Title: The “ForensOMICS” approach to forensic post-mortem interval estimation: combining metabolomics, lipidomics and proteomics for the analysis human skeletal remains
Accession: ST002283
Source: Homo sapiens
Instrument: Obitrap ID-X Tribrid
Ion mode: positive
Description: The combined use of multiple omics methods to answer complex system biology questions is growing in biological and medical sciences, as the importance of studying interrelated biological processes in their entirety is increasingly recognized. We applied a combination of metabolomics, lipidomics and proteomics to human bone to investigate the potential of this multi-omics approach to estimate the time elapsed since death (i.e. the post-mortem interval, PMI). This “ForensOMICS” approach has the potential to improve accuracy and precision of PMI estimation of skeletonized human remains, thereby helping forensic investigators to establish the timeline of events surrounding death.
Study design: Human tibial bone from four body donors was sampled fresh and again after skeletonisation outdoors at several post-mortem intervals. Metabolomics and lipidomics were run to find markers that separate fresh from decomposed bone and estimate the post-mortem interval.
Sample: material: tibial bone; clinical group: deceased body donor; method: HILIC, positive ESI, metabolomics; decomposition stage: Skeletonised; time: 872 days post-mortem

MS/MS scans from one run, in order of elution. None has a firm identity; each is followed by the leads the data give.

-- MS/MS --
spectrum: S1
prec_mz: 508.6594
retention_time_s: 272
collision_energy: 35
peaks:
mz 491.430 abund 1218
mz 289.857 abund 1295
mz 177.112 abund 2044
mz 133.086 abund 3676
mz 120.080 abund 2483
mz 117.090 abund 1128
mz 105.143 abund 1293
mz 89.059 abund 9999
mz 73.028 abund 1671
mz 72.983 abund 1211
Not annotated. The spectrum may be mixed.

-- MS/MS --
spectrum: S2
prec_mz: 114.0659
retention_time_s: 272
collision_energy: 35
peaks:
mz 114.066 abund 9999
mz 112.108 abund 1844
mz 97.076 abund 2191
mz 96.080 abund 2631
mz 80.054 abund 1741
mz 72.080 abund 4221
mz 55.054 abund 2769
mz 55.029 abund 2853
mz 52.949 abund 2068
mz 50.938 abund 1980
Ion formula probably C4H8N3O+. This scan alone may not settle the call. The spectrum may be mixed.

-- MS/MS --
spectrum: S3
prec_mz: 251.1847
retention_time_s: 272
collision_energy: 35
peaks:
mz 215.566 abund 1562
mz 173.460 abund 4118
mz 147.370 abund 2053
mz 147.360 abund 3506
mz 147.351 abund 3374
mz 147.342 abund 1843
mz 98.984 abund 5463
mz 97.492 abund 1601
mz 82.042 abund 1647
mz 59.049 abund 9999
Ion formula probably C12H27O5+. Some main peaks are unassigned, so the spectrum may be mixed.

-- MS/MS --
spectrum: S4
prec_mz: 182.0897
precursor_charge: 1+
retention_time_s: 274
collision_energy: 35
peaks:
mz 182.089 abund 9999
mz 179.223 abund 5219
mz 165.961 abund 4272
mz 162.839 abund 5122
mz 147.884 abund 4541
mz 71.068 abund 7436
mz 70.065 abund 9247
Ion formula probably C6H13N3NaO2+. Another ion of the same compound would help confirm this. Some main peaks are unassigned, so the spectrum may be mixed.

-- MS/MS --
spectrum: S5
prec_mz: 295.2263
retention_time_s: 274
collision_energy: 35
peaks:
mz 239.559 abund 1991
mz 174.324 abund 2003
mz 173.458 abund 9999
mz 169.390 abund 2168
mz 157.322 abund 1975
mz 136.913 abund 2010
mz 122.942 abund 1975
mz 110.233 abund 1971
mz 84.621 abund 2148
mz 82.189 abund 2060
Ion formula C18H31O3+; adduct and structure open. This scan alone may not settle the call. Some main peaks are unassigned, so the spectrum may be mixed.

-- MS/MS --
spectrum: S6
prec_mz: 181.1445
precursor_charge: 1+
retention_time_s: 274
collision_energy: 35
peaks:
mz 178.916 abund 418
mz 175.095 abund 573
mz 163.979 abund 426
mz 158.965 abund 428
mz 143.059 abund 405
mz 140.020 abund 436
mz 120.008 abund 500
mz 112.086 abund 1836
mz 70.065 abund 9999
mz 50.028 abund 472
C9H17N4+; most likely C9H16N4 as [M+H]+. No structure assigned. Confidence 0.90.
Assigned peaks: m/z 112.086 C5H10N3+ | m/z 70.065 C4H8N+

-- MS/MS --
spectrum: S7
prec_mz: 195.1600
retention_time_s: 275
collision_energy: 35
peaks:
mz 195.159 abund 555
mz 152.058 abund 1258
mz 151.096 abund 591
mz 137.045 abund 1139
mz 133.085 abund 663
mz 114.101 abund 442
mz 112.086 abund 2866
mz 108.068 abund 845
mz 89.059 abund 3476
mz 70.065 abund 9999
Ion formula probably C10H19N4+. Confidence 0.78. The spectrum may be mixed.
Assigned peaks: m/z 195.159 precursor | m/z 112.086 C5H10N3+ | m/z 70.065 C4H8N+

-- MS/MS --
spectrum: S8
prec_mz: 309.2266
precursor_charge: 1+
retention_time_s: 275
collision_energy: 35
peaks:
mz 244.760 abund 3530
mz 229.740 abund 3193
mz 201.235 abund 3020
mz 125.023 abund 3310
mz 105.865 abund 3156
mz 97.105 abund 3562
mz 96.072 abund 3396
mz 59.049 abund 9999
Ion formula probably C15H33O6+. This scan alone may not settle the call. Some main peaks are unassigned, so the spectrum may be mixed.

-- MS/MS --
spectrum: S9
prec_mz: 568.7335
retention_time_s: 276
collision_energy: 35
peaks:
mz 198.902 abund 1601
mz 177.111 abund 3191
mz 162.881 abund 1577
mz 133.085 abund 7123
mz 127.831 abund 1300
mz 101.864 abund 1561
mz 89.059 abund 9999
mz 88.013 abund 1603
Unassigned. The spectrum may be mixed.

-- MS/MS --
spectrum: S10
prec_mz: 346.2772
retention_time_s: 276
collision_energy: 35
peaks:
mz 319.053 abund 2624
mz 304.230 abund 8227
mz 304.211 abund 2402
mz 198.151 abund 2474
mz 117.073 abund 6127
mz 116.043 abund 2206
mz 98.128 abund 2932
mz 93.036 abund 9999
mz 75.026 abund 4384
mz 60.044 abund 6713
Losses from the precursor: C3H6 to 304.230. Formula candidates: C19H40NO2S+, score 0.13. The spectrum may be mixed.

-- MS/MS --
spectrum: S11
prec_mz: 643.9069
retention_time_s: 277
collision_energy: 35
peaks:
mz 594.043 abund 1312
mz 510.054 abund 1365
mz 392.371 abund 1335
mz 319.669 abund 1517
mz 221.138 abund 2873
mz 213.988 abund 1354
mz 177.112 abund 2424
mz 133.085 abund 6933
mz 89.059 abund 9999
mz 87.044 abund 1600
Unknown. The spectrum may be mixed.

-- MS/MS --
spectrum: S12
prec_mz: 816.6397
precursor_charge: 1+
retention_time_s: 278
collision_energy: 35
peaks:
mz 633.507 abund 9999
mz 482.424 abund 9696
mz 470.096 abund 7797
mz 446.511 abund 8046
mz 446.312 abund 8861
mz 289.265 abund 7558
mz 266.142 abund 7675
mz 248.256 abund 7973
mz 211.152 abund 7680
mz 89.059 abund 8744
Ion formula probably C42H90NO13+. This scan alone may not settle the call. Some main peaks are unassigned, so the spectrum may be mixed.

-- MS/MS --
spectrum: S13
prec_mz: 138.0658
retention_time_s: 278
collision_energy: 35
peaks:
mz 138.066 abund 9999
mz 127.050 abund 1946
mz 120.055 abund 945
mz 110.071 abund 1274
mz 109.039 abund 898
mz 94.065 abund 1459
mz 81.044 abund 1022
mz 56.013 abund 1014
C6H8N3O+; most likely C6H7N3O as [M+H]+. No structure assigned. Confidence 0.77.
Assigned peaks: m/z 138.066 precursor | m/z 120.055 C6H6N3+ | m/z 110.071 C5H8N3+ | m/z 109.039 C5H5N2O+ | m/z 81.044 C4H5N2+ | m/z 56.013 C2H2NO+

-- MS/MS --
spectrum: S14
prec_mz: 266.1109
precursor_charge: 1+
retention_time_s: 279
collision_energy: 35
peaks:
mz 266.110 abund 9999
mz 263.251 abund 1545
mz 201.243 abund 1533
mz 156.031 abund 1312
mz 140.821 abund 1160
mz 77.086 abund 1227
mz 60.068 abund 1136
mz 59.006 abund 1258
Ion formula C10H17N3NaO4+; adduct and structure open. Another ion of the same compound would help confirm this.

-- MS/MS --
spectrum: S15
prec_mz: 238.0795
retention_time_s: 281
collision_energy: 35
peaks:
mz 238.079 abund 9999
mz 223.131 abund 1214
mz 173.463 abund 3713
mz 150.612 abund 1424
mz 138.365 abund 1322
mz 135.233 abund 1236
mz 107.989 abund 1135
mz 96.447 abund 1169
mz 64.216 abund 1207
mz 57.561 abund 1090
Ion formula probably C8H13N3NaO4+. This scan alone may not settle the call. Some main peaks are unassigned, so the spectrum may be mixed.

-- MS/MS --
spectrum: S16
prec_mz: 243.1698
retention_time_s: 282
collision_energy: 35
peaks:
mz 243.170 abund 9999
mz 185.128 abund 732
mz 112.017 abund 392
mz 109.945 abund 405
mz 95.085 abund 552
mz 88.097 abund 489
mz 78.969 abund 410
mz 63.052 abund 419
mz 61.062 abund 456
Ion formula probably C12H23N2O3+. This scan alone may not settle the call.

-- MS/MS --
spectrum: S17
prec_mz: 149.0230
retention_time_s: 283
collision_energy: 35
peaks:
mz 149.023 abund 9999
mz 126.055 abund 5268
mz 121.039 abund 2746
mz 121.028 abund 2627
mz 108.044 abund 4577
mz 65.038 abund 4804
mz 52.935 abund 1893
Ion formula C8H5O3+; adduct and structure open.

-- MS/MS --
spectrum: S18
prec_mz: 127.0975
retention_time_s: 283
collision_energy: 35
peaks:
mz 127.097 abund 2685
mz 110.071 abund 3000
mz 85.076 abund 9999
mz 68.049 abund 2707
C5H11N4+; most likely C5H10N4 as [M+H]+. No structure assigned. Likely class: Organonitrogen compounds. Confidence 0.87.
Structure candidates for C5H10N4 [M+H]+, most likely first: 49% 2-(3-cyanopropyl)guanidine, N#CCCCN=C(N)N | 4% 5,6-dihydro-1H-pyridazine-2-carboximidamide, N=C(N)N1C=CCCN1 | 47% not listed
Assigned peaks: m/z 127.097 precursor | m/z 110.071 C5H8N3+ | m/z 85.076 C4H9N2+ | m/z 68.049 C4H6N+

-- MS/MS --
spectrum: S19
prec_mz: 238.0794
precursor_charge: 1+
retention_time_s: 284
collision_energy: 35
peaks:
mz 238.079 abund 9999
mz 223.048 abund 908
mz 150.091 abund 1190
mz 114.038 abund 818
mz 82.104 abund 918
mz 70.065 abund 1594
Ion formula C8H13N3NaO4+; adduct and structure open. Another ion of the same compound would help confirm this.

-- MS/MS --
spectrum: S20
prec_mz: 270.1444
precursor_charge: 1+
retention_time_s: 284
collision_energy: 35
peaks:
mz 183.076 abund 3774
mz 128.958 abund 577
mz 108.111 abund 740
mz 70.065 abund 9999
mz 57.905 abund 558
Ion formula probably C12H20N3O4+. Confidence 0.76.
Structure candidates for C12H19N3O4 [M+H]+, most likely first: 30% Pro-Pro-Gly, O=C(O)CNC(=O)C1CCCN1C(=O)C1CCCN1 | 3% Gly-Pro-Pro, NCC(=O)N1CCCC1C(=O)N1CCCC1C(=O)O | 67% not listed
Assigned peaks: m/z 183.076 C8H11N2O3+ | m/z 70.065 C4H8N+

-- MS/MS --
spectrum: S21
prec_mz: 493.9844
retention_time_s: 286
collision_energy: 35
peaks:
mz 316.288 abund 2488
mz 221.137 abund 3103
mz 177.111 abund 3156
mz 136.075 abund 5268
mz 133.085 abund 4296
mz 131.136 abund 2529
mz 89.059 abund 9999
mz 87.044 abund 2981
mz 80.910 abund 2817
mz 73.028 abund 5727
No annotation. The spectrum may be mixed.

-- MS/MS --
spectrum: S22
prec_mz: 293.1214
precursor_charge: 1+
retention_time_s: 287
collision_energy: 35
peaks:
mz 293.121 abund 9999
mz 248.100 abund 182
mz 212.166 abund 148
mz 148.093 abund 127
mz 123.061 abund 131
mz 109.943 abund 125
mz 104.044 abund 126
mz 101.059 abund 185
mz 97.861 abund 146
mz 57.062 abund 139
Ion formula probably C11H18N4NaO4+. This scan alone may not settle the call.

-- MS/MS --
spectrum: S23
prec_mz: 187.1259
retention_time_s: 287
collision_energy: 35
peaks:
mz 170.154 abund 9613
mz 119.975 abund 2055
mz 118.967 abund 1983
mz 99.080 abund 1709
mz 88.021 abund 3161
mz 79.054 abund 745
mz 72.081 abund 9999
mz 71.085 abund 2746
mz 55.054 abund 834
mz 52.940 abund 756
Tentatively 3-cyclohexyl-1,1-dimethylthiourea, CN(C)C(=S)NC1CCCCC1 (C9H18N2S, [M+H]+). This scan alone may not settle the call. Confidence 0.69. The spectrum may be mixed.
Structure candidates for C9H18N2S [M+H]+, most likely first: 69% 3-cyclohexyl-1,1-dimethylthiourea, CN(C)C(=S)NC1CCCCC1 | 31% not listed
Assigned peaks: m/z 88.021 C3H6NS+ | m/z 79.054 C6H7+ | m/z 72.081 C4H10N+ | m/z 71.085 C5H11+ | m/z 55.054 C4H7+

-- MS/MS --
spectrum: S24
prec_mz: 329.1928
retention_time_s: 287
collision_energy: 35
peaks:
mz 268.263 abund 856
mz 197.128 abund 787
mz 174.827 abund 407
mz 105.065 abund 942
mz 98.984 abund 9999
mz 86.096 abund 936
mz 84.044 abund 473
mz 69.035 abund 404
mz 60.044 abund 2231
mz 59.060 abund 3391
Not annotated. The spectrum may be mixed.

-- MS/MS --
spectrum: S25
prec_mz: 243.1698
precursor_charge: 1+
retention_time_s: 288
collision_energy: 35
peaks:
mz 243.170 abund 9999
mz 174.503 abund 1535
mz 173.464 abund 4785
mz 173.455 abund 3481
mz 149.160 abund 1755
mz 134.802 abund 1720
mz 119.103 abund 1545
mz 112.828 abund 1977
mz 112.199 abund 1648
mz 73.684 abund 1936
Ion formula probably C12H23N2O3+. This scan alone may not settle the call. Some main peaks are unassigned, so the spectrum may be mixed.

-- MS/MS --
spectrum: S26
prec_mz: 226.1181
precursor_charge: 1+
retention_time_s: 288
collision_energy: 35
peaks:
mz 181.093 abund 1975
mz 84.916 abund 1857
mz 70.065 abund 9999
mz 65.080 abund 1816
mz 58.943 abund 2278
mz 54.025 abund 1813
Ion formula probably C10H16N3O3+. Likely class: Carboxylic acids and derivatives. Confidence 0.74. The spectrum may be mixed.
Structure candidates, most likely first: 14% glutaminylproline, NC(=O)CCC(N)C(=O)N1CCCC1C(=O)O as [M+H-H2O]+ | 5% 1-(5-oxopyrrolidine-3-carbonyl)pyrrolidine-2-carboxamide, NC(=O)C1CCCN1C(=O)C1CNC(=O)C1 as [M+H]+ | 81% not listed
Assigned peaks: m/z 70.065 C4H8N+

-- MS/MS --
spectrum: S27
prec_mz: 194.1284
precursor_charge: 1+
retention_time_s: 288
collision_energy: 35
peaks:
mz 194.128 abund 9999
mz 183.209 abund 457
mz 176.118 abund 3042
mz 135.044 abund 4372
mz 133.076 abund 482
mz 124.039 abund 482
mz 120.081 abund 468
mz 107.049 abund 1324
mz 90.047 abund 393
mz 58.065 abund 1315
Ion formula C10H16N3O+; adduct and structure open. Confidence 0.98.
Assigned peaks: m/z 194.128 precursor | m/z 176.118 C10H14N3+ | m/z 133.076 C8H9N2+ | m/z 120.081 C8H10N+ | m/z 107.049 C7H7O+ | m/z 58.065 C3H8N+

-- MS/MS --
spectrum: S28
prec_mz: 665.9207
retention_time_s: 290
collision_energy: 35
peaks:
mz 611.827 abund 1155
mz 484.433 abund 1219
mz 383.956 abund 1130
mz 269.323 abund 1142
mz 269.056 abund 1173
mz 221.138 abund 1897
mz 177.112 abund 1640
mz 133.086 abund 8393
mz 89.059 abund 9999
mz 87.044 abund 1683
Not annotated. The spectrum may be mixed.

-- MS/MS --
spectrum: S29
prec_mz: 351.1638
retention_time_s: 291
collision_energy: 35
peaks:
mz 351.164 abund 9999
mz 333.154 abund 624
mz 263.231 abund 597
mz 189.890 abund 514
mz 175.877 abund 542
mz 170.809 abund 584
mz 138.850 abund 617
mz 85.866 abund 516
Ion formula C14H24N4NaO5+; adduct and structure open. Another ion of the same compound would help confirm this.

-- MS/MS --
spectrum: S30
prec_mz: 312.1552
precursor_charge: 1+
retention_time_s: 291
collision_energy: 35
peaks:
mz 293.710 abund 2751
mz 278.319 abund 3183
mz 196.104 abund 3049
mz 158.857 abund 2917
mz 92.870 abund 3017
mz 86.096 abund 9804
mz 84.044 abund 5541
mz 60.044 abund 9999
Ion formula probably C14H22N3O5+. This scan alone may not settle the call. Confidence 0.82.
Assigned peaks: m/z 86.096 C5H12N+ | m/z 84.044 C4H6NO+ | m/z 60.044 C2H6NO+

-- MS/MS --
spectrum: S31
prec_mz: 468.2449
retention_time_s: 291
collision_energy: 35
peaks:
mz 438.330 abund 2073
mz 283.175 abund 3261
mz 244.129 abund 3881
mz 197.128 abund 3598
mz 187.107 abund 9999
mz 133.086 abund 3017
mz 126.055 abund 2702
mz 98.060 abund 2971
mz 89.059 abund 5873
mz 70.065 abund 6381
Ion formula probably C21H34N5O7+. Confidence 0.51.
Assigned peaks: m/z 244.129 C10H18N3O4+ | m/z 197.128 C10H17N2O2+ | m/z 187.107 C8H15N2O3+ | m/z 133.086 C6H13O3+ | m/z 126.055 C6H8NO2+ | m/z 98.060 C5H8NO+ | m/z 89.059 C4H9O2+ | m/z 70.065 C4H8N+

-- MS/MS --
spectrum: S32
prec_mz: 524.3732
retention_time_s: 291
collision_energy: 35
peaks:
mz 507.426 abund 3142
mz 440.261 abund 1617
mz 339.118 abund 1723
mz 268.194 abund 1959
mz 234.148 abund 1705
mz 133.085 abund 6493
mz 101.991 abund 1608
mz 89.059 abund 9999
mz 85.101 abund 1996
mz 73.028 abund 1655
Not annotated.

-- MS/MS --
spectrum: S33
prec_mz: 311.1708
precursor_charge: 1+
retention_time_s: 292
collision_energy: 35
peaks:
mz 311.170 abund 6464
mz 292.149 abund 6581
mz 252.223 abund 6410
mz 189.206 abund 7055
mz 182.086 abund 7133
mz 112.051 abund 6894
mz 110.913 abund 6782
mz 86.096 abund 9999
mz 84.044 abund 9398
Ion formula C14H23N4O4+; adduct and structure open. This scan alone may not settle the call. Some main peaks are unassigned, so the spectrum may be mixed.

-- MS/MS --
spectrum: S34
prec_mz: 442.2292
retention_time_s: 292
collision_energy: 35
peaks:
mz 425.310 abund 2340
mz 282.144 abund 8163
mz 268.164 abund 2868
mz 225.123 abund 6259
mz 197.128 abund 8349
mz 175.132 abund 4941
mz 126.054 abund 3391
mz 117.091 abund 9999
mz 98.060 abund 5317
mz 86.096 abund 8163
No annotation. The spectrum may be mixed.
